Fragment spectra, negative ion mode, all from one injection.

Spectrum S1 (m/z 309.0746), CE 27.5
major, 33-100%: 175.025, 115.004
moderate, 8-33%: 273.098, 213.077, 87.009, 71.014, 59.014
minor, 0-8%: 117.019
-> Ion formula probably C12H18ClO7-.
Annotated peaks: 273.098 C12H17O7- loss of HCl; 213.077 C10H13O5- loss of C2H5ClO2; 175.025 C6H7O6-; 117.019 C4H5O4-; 115.004 C4H3O4-; 87.009 C3H3O3-; 71.014 C3H3O2-; 59.014 C2H3O2-

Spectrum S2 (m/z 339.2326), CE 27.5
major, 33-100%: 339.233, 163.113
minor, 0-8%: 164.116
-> [M-H]- of C23H32O2, probably 2,2`-Methylenebis(6-tert-butyl-p-cresol), Cc1cc(Cc2cc(C)cc(C(C)(C)C)c2O)c(O)c(C(C)(C)C)c1. Class: Benzene and substituted derivatives.
Structure candidates for C23H32O2 [M-H]-, most likely first: 0.88 2,2`-Methylenebis(6-tert-butyl-p-cresol), Cc1cc(Cc2cc(C)cc(C(C)(C)C)c2O)c(O)c(C(C)(C)C)c1; 0.12 not listed
Annotated peaks: 339.233 C23H31O2- precursor; 163.113 C11H15O-

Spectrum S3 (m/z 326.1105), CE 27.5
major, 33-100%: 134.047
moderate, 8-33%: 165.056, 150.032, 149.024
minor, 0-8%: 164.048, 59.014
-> Tentatively Adenosine, Nc1ncnc2c1ncn2C1OC(CO)C(O)C1O (C10H13N5O4, [M+CH3COO]-). Class: Purine nucleosides.
Structure candidates for C10H13N5O4 [M+CH3COO]-, most likely first: 0.68 Adenosine, Nc1ncnc2c1ncn2C1OC(CO)C(O)C1O; 0.32 not listed
Annotated peaks: 165.056 C9H9O3-; 150.032 C8H6O3-•; 149.024 C8H5O3-; 134.047 C5H4N5-; 59.014 C2H3O2-

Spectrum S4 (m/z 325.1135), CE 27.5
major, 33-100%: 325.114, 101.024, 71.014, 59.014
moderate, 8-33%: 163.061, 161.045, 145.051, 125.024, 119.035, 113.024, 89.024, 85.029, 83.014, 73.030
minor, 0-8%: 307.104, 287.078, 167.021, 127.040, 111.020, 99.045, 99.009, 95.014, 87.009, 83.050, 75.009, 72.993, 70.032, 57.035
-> [M-H]- of C12H22O10; a weak lead is CC1OC(OC2OC(CO)C(O)C(O)C2O)C(O)C(O)C1O or something close to it. Class: Organooxygen compounds.
Structure candidates for C12H22O10 [M-H]-, most likely first: 0.34 CC1OC(OC2OC(CO)C(O)C(O)C2O)C(O)C(O)C1O; 0.04 OCC1OC(OC2C(CO)OCC(O)C2O)C(O)C(O)C1O; 0.04 beta-Glcp-(1->3)-Fucp, CC1OC(O)C(O)C(OC2OC(CO)C(O)C(O)C2O)C1O; 0.58 not listed
Annotated peaks: 325.114 C12H21O10- precursor; 307.104 C12H19O9- loss of H2O; 167.021 C4H7O7-; 163.061 C6H11O5-; 161.045 C6H9O5-; 145.051 C6H9O4-; 127.040 C6H7O3-; 125.024 C6H5O3-; 119.035 C4H7O4-; 113.024 C5H5O3-; 101.024 C4H5O3-; 99.045 C5H7O2-; 99.009 C4H3O3-; 95.014 C5H3O2-; 89.024 C3H5O3-; 87.009 C3H3O3-; 85.029 C4H5O2-; 83.050 C5H7O-; 83.014 C4H3O2-; 75.009 C2H3O3-; 73.030 C3H5O2-; 72.993 C2HO3-; 71.014 C3H3O2-; 59.014 C2H3O2-; 57.035 C3H5O-

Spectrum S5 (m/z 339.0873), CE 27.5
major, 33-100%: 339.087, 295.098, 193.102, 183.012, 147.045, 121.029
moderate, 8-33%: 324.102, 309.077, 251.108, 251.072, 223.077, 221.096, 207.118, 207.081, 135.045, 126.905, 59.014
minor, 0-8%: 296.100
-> Ion C19H15O6-, likely [M-H]- of C19H16O6; structure open.
Annotated peaks: 339.087 C19H15O6- precursor; 309.077 C18H13O5- loss of CH2O; 295.098 C18H15O4- loss of CO2; 251.108 C17H15O2- loss of C2O4; 251.072 C16H11O3- loss of C3H4O3; 223.077 C15H11O2-; 207.118 C16H15-; 207.081 C15H11O-; 193.102 C15H13-; 147.045 C9H7O2-; 135.045 C8H7O2-; 121.029 C7H5O2-; 59.014 C2H3O2-

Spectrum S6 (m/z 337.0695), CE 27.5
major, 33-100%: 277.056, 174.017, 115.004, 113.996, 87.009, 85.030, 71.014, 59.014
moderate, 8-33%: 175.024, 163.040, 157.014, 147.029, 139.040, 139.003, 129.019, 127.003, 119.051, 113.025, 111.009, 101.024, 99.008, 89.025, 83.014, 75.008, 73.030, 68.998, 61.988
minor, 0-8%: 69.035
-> Tentative formulas, best first: C12H18O9P- (82% of fragment height). If C12H18O9P-: assigned ions: 163.040 C9H7O3-, 157.014 C6H5O5-, 139.040 C7H7O3-, 129.019 C5H5O4-, 127.003 C5H3O4-, 119.051 C8H7O-, 115.004 C4H3O4-, 113.025 C5H5O3-, 111.009 C5H3O3-, 101.024 C4H5O3-, 99.008 C4H3O3-, 89.025 C3H5O3-, 87.009 C3H3O3-, 85.030 C4H5O2-, 83.014 C4H3O2-, 75.008 C2H3O3-, 73.030 C3H5O2-, 71.014 C3H3O2-, 69.035 C4H5O-, 68.998 C3HO2-, 59.014 C2H3O2-.

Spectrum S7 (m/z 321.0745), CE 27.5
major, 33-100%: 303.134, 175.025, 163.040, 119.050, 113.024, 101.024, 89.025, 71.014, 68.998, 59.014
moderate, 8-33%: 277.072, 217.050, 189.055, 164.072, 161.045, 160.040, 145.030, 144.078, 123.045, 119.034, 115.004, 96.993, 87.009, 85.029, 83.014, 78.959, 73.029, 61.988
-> Ion formula probably C13H18ClO7-.
Annotated peaks: 175.025 C6H7O6-; 163.040 C9H7O3-; 161.045 C6H9O5-; 145.030 C9H5O2-; 123.045 C7H7O2-; 119.050 C8H7O-; 119.034 C4H7O4-; 115.004 C4H3O4-; 113.024 C5H5O3-; 101.024 C4H5O3-; 96.993 C4HO3-; 89.025 C3H5O3-; 87.009 C3H3O3-; 85.029 C4H5O2-; 83.014 C4H3O2-; 78.959 CClO2-; 73.029 C3H5O2-; 71.014 C3H3O2-; 68.998 C3HO2-; 59.014 C2H3O2-

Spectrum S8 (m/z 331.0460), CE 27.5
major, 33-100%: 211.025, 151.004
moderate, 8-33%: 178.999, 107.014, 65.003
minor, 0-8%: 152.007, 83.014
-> [M-H]- of C16H12O8; a weak lead is COC(=O)C(=O)c1c(O)cc(O)cc1OC(=O)c1ccc(O)cc1 or something close to it.
Structure candidates for C16H12O8 [M-H]-, most likely first: 0.41 COC(=O)C(=O)c1c(O)cc(O)cc1OC(=O)c1ccc(O)cc1; 0.05 COC1(C(=O)c2ccc(O)c(O)c2)Oc2cc(O)cc(O)c2C1=O; 0.54 not listed
Annotated peaks: 211.025 C9H7O6-; 83.014 C4H3O2-; 65.003 C4HO-

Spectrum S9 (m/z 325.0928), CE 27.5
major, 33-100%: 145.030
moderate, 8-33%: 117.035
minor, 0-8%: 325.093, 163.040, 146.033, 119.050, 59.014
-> [M-H]- of C15H18O8; a weak lead is O=C(C=Cc1ccc(O)cc1)OC1C(O)OC(CO)C(O)C1O or something close to it. Class: Cinnamic acids and derivatives.
Structure candidates for C15H18O8 [M-H]-, most likely first: 0.22 O=C(C=Cc1ccc(O)cc1)OC1C(O)OC(CO)C(O)C1O; 0.03 O=C(C=Cc1ccc(O)cc1)OC1C(CO)OC(O)C(O)C1O; 0.75 not listed
Annotated peaks: 325.093 C15H17O8- precursor; 163.040 C9H7O3-; 145.030 C9H5O2-; 119.050 C8H7O-; 117.035 C8H5O-; 59.014 C2H3O2-

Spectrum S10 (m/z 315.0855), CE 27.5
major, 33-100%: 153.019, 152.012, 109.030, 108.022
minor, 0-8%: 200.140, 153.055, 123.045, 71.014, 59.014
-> Tentative formulas, best first: C10H20O9P- (75% of fragment height). If C10H20O9P-: fragments: 153.055 C8H9O3-, 153.019 C7H5O4-, 123.045 C7H7O2-, 109.030 C6H5O2-, 71.014 C3H3O2-, 59.014 C2H3O2-.

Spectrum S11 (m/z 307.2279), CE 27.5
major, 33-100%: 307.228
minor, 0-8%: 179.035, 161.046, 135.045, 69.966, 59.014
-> Ion formula probably C19H31O3-.

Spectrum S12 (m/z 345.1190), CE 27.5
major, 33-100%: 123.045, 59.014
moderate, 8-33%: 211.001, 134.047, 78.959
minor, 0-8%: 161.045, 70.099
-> [M+CH3COO]- of C13H18O7; a weak lead is Gastrodin, OCc1ccc(OC2OC(CO)C(O)C(O)C2O)cc1 or something close to it.
Structure candidates for C13H18O7 [M+CH3COO]-, most likely first: 0.66 Gastrodin, OCc1ccc(OC2OC(CO)C(O)C(O)C2O)cc1; 0.03 Cc1cc(O)cc(OC2OC(CO)C(O)C(O)C2O)c1; 0.31 not listed
Annotated peaks: 161.045 C6H9O5-; 123.045 C7H7O2-; 59.014 C2H3O2-

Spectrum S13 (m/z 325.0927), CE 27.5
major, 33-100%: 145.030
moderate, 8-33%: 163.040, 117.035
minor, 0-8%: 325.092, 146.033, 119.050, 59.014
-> [M-H]- of C15H18O8; a weak lead is O=C(C=Cc1ccc(O)cc1)OC1C(O)OC(CO)C(O)C1O or something close to it. Class: Cinnamic acids and derivatives.
Structure candidates for C15H18O8 [M-H]-, most likely first: 0.22 O=C(C=Cc1ccc(O)cc1)OC1C(O)OC(CO)C(O)C1O; 0.03 O=C(C=Cc1ccc(O)cc1)OC1C(CO)OC(O)C(O)C1O; 0.75 not listed
Annotated peaks: 325.092 C15H17O8- precursor; 163.040 C9H7O3-; 145.030 C9H5O2-; 119.050 C8H7O-; 117.035 C8H5O-; 59.014 C2H3O2-

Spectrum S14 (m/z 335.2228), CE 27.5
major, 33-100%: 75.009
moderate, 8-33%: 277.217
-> Ion C20H31O4-, likely [M-H]- of C20H32O4; structure open.
Annotated peaks: 75.009 C2H3O3-

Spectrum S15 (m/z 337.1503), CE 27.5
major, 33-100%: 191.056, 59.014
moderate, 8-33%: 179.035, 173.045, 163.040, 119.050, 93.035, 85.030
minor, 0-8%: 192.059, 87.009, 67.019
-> Ion formula probably C14H25O9-.
Annotated peaks: 191.056 C7H11O6-; 179.035 C9H7O4-; 173.045 C7H9O5-; 163.040 C9H7O3-; 119.050 C8H7O-; 93.035 C6H5O-; 87.009 C3H3O3-; 85.030 C4H5O2-; 67.019 C4H3O-; 59.014 C2H3O2-

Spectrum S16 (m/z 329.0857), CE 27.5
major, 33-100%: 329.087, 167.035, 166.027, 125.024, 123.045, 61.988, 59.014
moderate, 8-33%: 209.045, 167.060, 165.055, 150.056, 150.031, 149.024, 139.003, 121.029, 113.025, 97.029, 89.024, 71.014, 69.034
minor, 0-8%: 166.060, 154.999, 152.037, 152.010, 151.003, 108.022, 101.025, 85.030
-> Fragments with one fitting formula: 150.031 C6H4N3O2-, 149.024 C8H5O3-, 125.024 C6H5O3-, 123.045 C7H7O2-, 121.029 C7H5O2-, 113.025 C5H5O3-, 101.025 C4H5O3-, 97.029 C5H5O2-, 89.024 C3H5O3-, 85.030 C4H5O2-, 71.014 C3H3O2-, 69.034 C4H5O-, 59.014 C2H3O2-.

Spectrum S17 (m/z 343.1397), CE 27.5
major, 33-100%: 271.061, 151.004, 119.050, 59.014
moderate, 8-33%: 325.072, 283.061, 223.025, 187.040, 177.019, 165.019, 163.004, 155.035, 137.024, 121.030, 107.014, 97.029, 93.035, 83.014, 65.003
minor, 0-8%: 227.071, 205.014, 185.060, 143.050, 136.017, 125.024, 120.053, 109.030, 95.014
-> Ion formula probably C16H23O8-.
Annotated peaks: 227.071 C14H11O3-; 187.040 C11H7O3-; 177.019 C9H5O4-; 165.019 C8H5O4-; 155.035 C7H7O4-; 143.050 C10H7O-; 137.024 C7H5O3-; 125.024 C6H5O3-; 121.030 C7H5O2-; 119.050 C8H7O-; 109.030 C6H5O2-; 97.029 C5H5O2-; 95.014 C5H3O2-; 93.035 C6H5O-; 83.014 C4H3O2-; 65.003 C4HO-; 59.014 C2H3O2-

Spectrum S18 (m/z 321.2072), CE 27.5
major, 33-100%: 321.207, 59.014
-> Ion C19H29O4-, likely [M-H]- of C19H30O4; structure open.
Annotated peaks: 321.207 C19H29O4- precursor; 59.014 C2H3O2-

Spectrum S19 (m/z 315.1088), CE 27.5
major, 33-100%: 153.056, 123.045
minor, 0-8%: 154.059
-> [M-H]- of C14H20O8; a weak lead is Cimidahurinine, OCCc1ccc(O)c(OC2OC(CO)C(O)C(O)C2O)c1 or something close to it. Class: Organooxygen compounds.
Structure candidates for C14H20O8 [M-H]-, most likely first: 0.10 2-Hydroxy-4-(2-hydroxyethyl)phenyl-beta-D-glucopyranoside, OCCc1ccc(OC2OC(CO)C(O)C(O)C2O)c(O)c1; 0.05 Cimidahurinine, OCCc1ccc(O)c(OC2OC(CO)C(O)C(O)C2O)c1; 0.85 not listed
Annotated peaks: 153.056 C8H9O3-; 123.045 C7H7O2-

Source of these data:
Source given for the study: Arundina graminifolia
Mass spectrometer: Q Exactive
Title: Reference metabolome of Arundina graminifolia, several tissues, redundant spectra removed
